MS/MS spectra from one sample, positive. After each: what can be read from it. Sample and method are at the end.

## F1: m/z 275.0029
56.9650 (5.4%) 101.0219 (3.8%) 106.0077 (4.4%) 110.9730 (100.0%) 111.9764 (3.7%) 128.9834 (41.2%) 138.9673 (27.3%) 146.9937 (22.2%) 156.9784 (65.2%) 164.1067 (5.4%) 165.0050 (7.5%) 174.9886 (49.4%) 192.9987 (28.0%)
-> Reads as inorganic or metal-containing ion. It comes off at 0.5 min.

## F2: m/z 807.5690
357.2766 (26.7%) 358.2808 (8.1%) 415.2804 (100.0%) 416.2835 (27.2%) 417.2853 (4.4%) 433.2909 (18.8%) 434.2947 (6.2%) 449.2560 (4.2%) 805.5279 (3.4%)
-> Best ion formula, uncertain: C48H80NaO8+. A better scan would help confirm this. It comes off at 6.2 min.

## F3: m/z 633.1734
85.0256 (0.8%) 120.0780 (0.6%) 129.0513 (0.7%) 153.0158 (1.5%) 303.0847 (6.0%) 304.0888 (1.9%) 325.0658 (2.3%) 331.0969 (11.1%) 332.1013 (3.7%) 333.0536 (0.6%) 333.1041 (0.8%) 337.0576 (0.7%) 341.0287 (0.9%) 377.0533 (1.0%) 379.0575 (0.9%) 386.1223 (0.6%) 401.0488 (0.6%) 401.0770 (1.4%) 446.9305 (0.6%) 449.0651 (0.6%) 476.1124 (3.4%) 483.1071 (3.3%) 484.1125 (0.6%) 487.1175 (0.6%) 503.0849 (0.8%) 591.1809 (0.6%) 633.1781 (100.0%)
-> Likely Neohesperidin, COc1ccc(C2CC(=O)c3c(O)cc(OC4OC(CO)C(O)C(O)C4OC4OC(C)C(O)C(O)C4O)cc3O2)cc1O or a close isomer (C28H34O15, [M+Na]+). Likely class: Flavonoids. It comes off at 3.9 min.
Peak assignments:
  633.1781 precursor
  503.0849 C21H20NaO13+
  487.1175 C22H24NaO11+
  449.0651 C18H18NaO12+
  153.0158 C5H6NaO4+
  129.0513 C4H10NaO3+
  85.0256 C2H6NaO2+
Structure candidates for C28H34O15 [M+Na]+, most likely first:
  0.09 Neohesperidin, COc1ccc(C2CC(=O)c3c(O)cc(OC4OC(CO)C(O)C(O)C4OC4OC(C)C(O)C(O)C4O)cc3O2)cc1O
  0.06 Hesperidin, COc1ccc(C2CC(=O)c3c(O)cc(OC4OC(COC5OC(C)C(O)C(O)C5O)C(O)C(O)C4O)cc3O2)cc1O
  0.06 COc1cc(C2CC(=O)c3c(O)cc(OC4OC(CO)C(O)C(O)C4OC4OC(C)C(O)C(O)C4O)cc3O2)ccc1O
  0.06 COc1ccc(C=CC(=O)c2c(O)cc(OC3OC(CO)C(O)C(O)C3OC3OC(C)C(O)C(O)C3O)cc2O)cc1O
  0.04 Clematin, COc1cc(C2CC(=O)c3c(O)cc(OC4OC(COC5OC(C)C(O)C(O)C5O)C(O)C(O)C4O)cc3O2)ccc1O
  0.69 none of these

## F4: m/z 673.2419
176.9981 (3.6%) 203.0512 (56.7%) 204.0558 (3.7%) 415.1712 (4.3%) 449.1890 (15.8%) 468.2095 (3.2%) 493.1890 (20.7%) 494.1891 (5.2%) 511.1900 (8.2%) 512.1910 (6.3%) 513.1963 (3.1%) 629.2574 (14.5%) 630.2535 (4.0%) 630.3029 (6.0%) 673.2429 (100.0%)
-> [M+Na]+ of C32H42O14; a weak lead is CC1(C)OC2CC(=O)OCC23C1CC(=O)C1(C)C3CCC(C)(C(OC2OC(CO)C(O)C(O)C2O)c2ccoc2)C12OC2C(=O)O or something close to it. Likely class: Prenol lipids. It comes off at 3.6 min.
Peak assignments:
  673.2429 precursor
  629.2574 C31H42NaO12+
  511.1900 C26H32NaO9+
Structure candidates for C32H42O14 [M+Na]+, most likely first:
  0.55 CC1(C)OC2CC(=O)OCC23C1CC(=O)C1(C)C3CCC(C)(C(OC2OC(CO)C(O)C(O)C2O)c2ccoc2)C12OC2C(=O)O
  0.05 Ichangin 4-glucoside, CC(C)(O)C1CC(=O)C2(C)C(CCC3(C)C(c4ccoc4)OC(=O)C4OC432)C12COC(=O)CC2OC1OC(CO)C(O)C(O)C1O
  0.40 none of these

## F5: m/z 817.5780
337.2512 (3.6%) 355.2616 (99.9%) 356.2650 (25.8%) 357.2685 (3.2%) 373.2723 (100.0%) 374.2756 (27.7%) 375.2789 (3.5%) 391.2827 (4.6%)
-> Best ion formula, uncertain: C48H81O10+. A better scan would help confirm this. It comes off at 5.4 min.
Peak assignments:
  391.2827 C24H39O4+
  373.2723 C24H37O3+
  355.2616 C24H35O2+
Structure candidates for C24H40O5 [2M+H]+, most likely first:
  0.30 cholic acid, CC(CCC(=O)O)C1CCC2C3C(O)CC4CC(O)CCC4(C)C3CC(O)C12C
  0.70 none of these

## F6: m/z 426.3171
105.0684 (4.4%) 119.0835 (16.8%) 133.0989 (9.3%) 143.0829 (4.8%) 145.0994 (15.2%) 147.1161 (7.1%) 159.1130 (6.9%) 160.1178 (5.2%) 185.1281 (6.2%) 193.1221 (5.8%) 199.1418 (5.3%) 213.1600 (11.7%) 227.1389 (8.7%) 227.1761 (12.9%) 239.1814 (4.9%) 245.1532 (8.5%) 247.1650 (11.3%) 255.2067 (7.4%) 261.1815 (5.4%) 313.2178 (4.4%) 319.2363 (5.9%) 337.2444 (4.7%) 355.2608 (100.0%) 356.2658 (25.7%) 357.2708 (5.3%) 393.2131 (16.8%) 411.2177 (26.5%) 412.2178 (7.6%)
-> cholic acid, CC(CCC(=O)O)C1CCC2C3C(O)CC4CC(O)CCC4(C)C3CC(O)C12C or a close isomer (C24H40O5, [M+NH4]+). Much of the strong signal is not assigned to this ion. It comes off at 5.5 min.

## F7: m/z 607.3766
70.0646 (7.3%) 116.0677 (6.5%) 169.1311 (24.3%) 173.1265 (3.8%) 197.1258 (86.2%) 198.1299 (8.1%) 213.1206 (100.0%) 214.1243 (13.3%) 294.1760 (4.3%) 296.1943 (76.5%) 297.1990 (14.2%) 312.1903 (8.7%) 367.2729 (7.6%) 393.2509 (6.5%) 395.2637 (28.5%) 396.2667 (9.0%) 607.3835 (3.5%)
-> [M+H]+ of C30H50N6O7; a weak lead is CC(C)C(NC(=O)C1CCCN1)C(=O)NC(C(=O)NC(C(=O)N1CCCC1C(=O)N1CCCC1C(=O)O)C(C)C)C(C)C or something close to it. Likely class: Polypeptides. It comes off at 3.3 min.
Peak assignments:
  607.3835 precursor
  393.2509 C20H33N4O4+
  294.1760 C10H24N5O5+
  197.1258 C5H17N4O4+
  70.0646 C4H8N+
Structure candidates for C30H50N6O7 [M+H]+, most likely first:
  0.64 CC(C)C(NC(=O)C1CCCN1)C(=O)NC(C(=O)NC(C(=O)N1CCCC1C(=O)N1CCCC1C(=O)O)C(C)C)C(C)C
  0.04 CC(C)C(N)C(=O)N1CCCC1C(=O)NC(C(=O)NC(C(=O)N1CCCC1C(=O)N1CCCC1C(=O)O)C(C)C)C(C)C (in silico)
  0.32 none of these

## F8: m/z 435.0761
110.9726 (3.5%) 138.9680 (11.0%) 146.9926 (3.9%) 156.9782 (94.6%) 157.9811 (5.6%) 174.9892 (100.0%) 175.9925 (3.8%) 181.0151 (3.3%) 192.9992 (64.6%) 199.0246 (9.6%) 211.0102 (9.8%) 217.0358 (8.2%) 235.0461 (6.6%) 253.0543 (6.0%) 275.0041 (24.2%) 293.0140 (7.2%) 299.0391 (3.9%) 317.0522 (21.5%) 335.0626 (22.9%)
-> Reads as metal adduct ion. It comes off at 0.5 min.

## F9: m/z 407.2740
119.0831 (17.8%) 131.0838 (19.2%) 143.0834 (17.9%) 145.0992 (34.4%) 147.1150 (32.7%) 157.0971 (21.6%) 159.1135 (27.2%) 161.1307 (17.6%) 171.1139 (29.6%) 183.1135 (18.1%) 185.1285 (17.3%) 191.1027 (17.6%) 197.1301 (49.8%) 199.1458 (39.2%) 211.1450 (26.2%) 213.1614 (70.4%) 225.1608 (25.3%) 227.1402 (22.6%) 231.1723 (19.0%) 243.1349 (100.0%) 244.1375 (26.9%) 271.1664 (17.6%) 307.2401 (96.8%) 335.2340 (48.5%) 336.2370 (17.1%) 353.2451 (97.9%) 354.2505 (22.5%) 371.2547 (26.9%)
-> [M+H]+ of C24H38O5; best candidate, uncertain: 3-alpha-7-beta-12-keto, CC(CCC(=O)O)C1CCC2C3C(O)CC4CC(O)CCC4(C)C3CC(=O)C12C. Likely class: Steroids and steroid derivatives. It comes off at 5.1 min.
Peak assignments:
  371.2547 C24H35O3+
  353.2451 C24H33O2+
  335.2340 C24H31O+
  307.2401 C23H31+
  231.1723 C16H23O+
  213.1614 C16H21+
  199.1458 C15H19+
  197.1301 C15H17+
  161.1307 C12H17+
  147.1150 C11H15+
  145.0992 C11H13+
  131.0838 C10H11+
Structure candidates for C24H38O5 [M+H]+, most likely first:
  0.66 3-alpha-7-beta-12-keto, CC(CCC(=O)O)C1CCC2C3C(O)CC4CC(O)CCC4(C)C3CC(=O)C12C
  0.05 CC(CCC(=O)O)C1CC(=O)C2C3CCC4CC(O)CCC4(C)C3CC(O)C12C
  0.29 none of these

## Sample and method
Sample origin: Homo sapiens
Mass spectrometer: maXis
Material: feces
Clinical group: Crohn's disease
Project: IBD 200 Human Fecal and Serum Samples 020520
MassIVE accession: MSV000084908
